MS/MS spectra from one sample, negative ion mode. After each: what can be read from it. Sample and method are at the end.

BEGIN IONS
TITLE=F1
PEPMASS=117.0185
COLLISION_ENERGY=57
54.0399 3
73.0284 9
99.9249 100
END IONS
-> Ion formula probably C4H5O4-. The spectrum may be mixed. RT 3.3 min.

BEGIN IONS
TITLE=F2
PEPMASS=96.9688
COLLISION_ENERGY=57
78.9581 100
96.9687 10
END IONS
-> Ion formula probably CH2ClO3-. A better scan would help confirm this. RT 3.3 min.
Peak formulas, by exact mass: 96.9687 = precursor | 78.9581 = CClO2- (loss of H2O)

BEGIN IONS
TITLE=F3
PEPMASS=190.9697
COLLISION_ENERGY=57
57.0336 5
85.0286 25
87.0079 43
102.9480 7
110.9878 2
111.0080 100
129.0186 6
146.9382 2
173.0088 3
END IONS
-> Unassigned. The spectrum may be mixed. RT 3.3 min.

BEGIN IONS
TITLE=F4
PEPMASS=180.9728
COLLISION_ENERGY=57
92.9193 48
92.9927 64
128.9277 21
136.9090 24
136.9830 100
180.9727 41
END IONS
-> Likely inorganic or metal-containing ion. RT 3.3 min.

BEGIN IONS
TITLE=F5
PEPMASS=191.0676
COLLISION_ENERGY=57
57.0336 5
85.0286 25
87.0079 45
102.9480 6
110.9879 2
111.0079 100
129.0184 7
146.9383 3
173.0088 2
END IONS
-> Ion formula probably C6H11N2O5-. The spectrum may be mixed. RT 3.3 min.
Peak formulas, by exact mass: 129.0184 = C5H5O4- (loss of CH6N2O) | 111.0079 = C5H3O3- (loss of CH8N2O2) | 87.0079 = C3H3O3- | 85.0286 = C4H5O2- | 57.0336 = C3H5O-

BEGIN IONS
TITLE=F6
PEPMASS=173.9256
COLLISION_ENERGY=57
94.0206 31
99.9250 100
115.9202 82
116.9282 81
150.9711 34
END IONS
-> Likely metal adduct ion. RT 3.3 min.

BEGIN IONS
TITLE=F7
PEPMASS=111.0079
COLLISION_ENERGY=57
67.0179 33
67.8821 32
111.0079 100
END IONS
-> Likely formula C5H4O3 ([M-H]-, ion C5H3O3-). A better scan would help confirm this. RT 3.4 min.
Chance of each structure for C5H4O3 [M-H]-: 3-Furoic acid, O=C(O)c1ccoc1 (0.29) | 2-Furoic acid, O=C(O)c1ccco1 (0.07) | Itaconic anhydride, C=C1CC(=O)OC1=O (0.05) | 5-oxo-2H-furan-3-carbaldehyde, O=CC1=CC(=O)OC1 (0.03) | other (0.56)
Peak formulas, by exact mass: 111.0079 = precursor | 67.0179 = C4H3O- (loss of CO2)

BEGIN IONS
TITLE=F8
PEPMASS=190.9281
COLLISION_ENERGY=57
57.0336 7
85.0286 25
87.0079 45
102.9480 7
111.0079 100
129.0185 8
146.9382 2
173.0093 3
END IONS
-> Likely inorganic or metal-containing ion. A better scan would help confirm this. The spectrum may be mixed. RT 3.3 min.

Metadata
MS platform: Thermo Q Exactive HF hybrid Orbitrap
Preparation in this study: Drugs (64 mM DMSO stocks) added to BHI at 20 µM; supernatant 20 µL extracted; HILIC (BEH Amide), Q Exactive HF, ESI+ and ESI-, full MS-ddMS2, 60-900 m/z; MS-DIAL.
Sample: dose: 20 µM; treatment: Econazolenitrate; material: bacterial growth medium; run type: medium control; medium: Brain Heart Infusion
Title: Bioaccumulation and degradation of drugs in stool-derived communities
